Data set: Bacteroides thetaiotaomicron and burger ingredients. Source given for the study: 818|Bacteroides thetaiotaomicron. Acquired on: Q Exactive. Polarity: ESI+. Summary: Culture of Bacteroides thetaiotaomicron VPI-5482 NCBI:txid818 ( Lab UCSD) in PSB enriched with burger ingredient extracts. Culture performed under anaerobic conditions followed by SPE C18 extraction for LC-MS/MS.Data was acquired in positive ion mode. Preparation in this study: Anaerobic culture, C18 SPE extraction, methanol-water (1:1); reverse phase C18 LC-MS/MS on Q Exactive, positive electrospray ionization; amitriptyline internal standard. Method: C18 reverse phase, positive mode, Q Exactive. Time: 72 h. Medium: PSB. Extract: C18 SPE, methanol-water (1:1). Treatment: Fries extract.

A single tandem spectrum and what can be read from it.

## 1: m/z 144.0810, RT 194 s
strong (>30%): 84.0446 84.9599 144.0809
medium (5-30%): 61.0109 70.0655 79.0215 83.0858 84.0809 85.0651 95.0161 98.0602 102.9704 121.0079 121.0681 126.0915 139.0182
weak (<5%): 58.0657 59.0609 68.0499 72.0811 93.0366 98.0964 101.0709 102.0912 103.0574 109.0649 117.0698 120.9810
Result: Composition C10H10N+; not identified further. Possibly formed in the source. Much of the strong signal is not assigned to this ion.
